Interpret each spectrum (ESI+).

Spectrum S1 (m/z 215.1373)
{"mz_array": [215.138, 130.050, 169.134, 197.132, 86.098, 141.102, 115.088, 183.149, 102.052, 188.076, 186.168, 187.152, 175.107, 84.077, 131.113, 171.142, 142.143, 101.105, 87.100, 120.077, 84.042, 157.120, 152.085, 116.055, 185.128, 168.120, 178.109], "intensity_array": [100, 11, 10, 10, 5, 5, 4, 4, 4, 3, 3, 3, 3, 3, 3, 3, 3, 2, 2, 2, 2, 2, 2, 2, 2, 1, 1], "label": ["precursor", "C5H8NO3+ (C5H11N lost)", "C9H17N2O+ (CH2O2 lost)", "", "C5H12N+ (C5H7NO3 lost)", "C7H13N2O+ (C3H6O2 lost)", "C5H11N2O+ (C5H8O2 lost)", "", "", "", "", "", "C7H15N2O3+ (C3H4 lost)", "", "", "", "", "C5H13N2+ (C5H6O3 lost)", "", "", "", "C9H17O2+ (CH2N2O lost)", "", "", "C9H17N2O2+ (CH2O lost)", "", ""]}
Likely formula C10H18N2O3 ([M+H]+, ion C10H19N2O3+). This scan alone may not settle the call. Confidence 0.76. Observed at 1.0 min.

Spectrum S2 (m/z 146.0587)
{"mz_array": [146.058, 118.064, 119.070, 91.048, 144.080, 95.080, 115.954, 119.055, 130.075], "intensity_array": [100, 39, 4, 3, 2, 2, 2, 2, 1], "label": ["precursor", "C8H8N+ (CO lost)", "", "", "", "", "", "", ""]}
The ion is C9H8NO+. This scan alone may not settle the call. Confidence 0.97. Observed at 1.0 min.

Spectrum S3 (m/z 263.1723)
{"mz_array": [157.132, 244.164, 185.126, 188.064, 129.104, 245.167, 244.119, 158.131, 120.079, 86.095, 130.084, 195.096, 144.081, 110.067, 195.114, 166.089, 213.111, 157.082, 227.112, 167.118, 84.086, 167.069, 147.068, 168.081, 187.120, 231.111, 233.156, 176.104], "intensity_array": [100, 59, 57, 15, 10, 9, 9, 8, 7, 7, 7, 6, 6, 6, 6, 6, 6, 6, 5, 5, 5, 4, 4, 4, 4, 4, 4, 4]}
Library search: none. Formula: undetermined. Losses from the precursor: C6H6 to 185.126. By mass alone: 86.095 C5H12N+. Observed at 1.0 min.

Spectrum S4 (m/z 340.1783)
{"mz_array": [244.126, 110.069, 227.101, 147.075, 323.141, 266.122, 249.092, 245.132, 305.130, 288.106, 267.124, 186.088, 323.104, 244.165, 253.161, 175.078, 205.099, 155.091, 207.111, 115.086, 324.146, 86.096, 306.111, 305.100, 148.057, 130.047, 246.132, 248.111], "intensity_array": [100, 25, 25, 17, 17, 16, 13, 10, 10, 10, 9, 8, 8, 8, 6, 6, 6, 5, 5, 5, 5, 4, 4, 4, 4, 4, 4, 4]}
Ion formula probably C18H22N5O2+. This scan alone may not settle the call. Much of the strong signal is not assigned to this ion. Observed at 1.0 min.

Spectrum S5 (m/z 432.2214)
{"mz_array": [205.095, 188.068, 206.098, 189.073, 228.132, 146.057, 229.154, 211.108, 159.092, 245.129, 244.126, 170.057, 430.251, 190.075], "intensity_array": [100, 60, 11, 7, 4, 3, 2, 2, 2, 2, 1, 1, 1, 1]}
Tentatively CC(C)CC(NC(=O)C(N)CC(N)=O)C(=O)NC(Cc1c[nH]c2ccccc12)C(=O)O or a related isomer (C21H29N5O5, [M+H]+). Confidence 0.52. Observed at 1.1 min.
Possible structures for C21H29N5O5 [M+H]+ (probability): CC(C)CC(NC(=O)C(N)CC(N)=O)C(=O)NC(Cc1c[nH]c2ccccc12)C(=O)O, p=23%; CCC(C)C(NC(=O)C(N)CC(N)=O)C(=O)NC(Cc1c[nH]c2ccccc12)C(=O)O, p=7%; not listed, p=70%

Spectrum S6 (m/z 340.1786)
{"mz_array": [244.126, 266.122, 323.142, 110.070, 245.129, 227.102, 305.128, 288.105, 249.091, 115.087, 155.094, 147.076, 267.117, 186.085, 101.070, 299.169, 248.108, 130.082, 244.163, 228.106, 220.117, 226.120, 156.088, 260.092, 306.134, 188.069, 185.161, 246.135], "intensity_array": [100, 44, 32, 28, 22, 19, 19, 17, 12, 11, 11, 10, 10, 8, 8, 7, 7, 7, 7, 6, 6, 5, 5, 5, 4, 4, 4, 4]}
Ion formula probably C18H22N5O2+. This scan alone may not settle the call. Much of the strong signal is not assigned to this ion. Observed at 1.1 min.

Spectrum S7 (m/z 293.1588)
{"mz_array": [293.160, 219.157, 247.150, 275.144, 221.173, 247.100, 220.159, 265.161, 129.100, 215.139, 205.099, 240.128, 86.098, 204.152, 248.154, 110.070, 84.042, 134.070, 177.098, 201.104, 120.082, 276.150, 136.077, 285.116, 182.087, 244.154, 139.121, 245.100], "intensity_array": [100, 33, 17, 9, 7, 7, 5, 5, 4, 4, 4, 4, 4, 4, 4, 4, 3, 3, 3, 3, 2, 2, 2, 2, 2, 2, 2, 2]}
Ion formula probably C14H21N4O3+. This scan alone may not settle the call. Observed at 1.2 min.

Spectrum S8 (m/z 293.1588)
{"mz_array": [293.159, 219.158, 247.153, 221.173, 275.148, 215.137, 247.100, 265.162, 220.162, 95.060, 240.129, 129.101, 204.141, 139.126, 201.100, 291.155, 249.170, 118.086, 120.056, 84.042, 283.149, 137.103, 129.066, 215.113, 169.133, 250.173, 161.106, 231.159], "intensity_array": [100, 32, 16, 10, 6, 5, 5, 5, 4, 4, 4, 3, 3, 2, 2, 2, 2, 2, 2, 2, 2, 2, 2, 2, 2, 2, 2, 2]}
Ion formula probably C14H21N4O3+. Observed at 1.2 min.

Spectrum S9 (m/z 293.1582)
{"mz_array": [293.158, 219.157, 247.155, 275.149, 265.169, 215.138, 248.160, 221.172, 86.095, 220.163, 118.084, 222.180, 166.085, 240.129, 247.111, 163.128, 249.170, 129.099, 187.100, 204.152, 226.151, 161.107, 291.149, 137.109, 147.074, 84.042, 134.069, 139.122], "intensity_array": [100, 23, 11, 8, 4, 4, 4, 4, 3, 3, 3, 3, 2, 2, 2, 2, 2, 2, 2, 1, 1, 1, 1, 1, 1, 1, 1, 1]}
Ion formula probably C14H21N4O3+. Observed at 1.2 min.

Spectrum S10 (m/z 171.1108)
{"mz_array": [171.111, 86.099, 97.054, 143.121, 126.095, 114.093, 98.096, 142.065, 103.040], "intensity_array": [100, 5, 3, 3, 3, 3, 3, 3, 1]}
The ion is C8H15N2O2+. This scan alone may not settle the call. Observed at 1.2 min.

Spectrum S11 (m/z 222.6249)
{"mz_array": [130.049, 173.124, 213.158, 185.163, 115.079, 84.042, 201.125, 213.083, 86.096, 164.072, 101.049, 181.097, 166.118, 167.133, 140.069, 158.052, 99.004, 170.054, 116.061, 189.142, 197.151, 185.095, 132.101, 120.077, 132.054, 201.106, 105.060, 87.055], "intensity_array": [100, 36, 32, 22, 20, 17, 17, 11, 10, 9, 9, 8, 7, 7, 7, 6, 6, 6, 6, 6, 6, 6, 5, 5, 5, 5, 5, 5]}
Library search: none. Formula: undetermined. Observed at 1.2 min.

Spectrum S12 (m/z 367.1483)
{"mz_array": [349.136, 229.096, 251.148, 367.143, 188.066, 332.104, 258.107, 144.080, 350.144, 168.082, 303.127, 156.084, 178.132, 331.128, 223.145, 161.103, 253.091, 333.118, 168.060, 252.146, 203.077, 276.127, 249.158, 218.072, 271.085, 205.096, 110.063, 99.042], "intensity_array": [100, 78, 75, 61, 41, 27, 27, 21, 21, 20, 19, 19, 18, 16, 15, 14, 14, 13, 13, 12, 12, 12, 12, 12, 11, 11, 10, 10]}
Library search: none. Formula: undetermined. Losses from the precursor: H2O to 349.136, 2 H2O to 331.128, C6H10O5 to 205.096. Observed at 1.2 min.

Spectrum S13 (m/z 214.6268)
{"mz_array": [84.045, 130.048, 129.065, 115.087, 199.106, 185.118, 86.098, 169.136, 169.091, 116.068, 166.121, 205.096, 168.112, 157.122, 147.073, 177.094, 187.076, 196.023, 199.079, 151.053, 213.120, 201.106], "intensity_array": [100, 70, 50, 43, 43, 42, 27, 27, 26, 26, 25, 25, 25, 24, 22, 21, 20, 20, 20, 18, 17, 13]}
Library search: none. Formula: undetermined. Observed at 1.3 min.

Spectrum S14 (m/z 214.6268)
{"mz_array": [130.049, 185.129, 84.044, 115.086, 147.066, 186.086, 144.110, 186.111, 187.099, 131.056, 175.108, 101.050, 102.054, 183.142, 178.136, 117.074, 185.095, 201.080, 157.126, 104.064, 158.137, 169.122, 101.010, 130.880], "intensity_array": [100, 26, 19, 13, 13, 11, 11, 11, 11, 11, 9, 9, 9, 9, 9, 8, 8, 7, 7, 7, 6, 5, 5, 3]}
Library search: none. Formula: undetermined. Observed at 1.3 min.

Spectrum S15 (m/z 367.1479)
{"mz_array": [349.136, 367.147, 229.098, 188.069, 251.146, 223.154, 332.110, 146.059, 110.070, 277.155, 331.128, 205.088, 365.157, 144.085, 132.080, 224.156, 252.145, 350.144, 202.072, 178.131, 218.059, 303.133, 206.128, 235.120, 144.039, 221.093, 222.079, 245.087], "intensity_array": [100, 93, 90, 72, 49, 36, 28, 24, 23, 22, 20, 20, 18, 16, 16, 15, 15, 15, 14, 13, 13, 13, 12, 12, 11, 11, 10, 10], "label": ["C17H21N2O6+ (H2O lost)", "precursor", "C13H13N2O2+ (C4H10O5 lost)", "C11H10NO2+ (C6H13NO5 lost)", "", "", "C17H18NO6+ (H2O + NH3 lost)", "C9H8NO+", "", "C15H21N2O3+ (C2H2O4 lost)", "C17H19N2O5+ (2 H2O lost)", "", "", "", "C9H10N+", "", "", "", "C8H12NO5+ (C9H11NO2 lost)", "", "C15H8NO+ (C2H15NO6 lost)", "C16H19N2O4+ (CH2O2 + H2O lost)", "", "", "", "C11H13N2O3+ (C6H10O4 lost)", "", ""]}
Likely formula C17H22N2O7 ([M+H]+, ion C17H23N2O7+). This scan alone may not settle the call. Confidence 0.91. Observed at 1.3 min.

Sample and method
Sample origin: Staphylococcus intermedius
Mass spectrometer: maXis
Medium: Tryptic Soy Broth
Material: bacterial culture supernatant extract
Extract: methanol
Setting: healthy human skin isolate
Project: Staphylococcus healthy skin isolates
MassIVE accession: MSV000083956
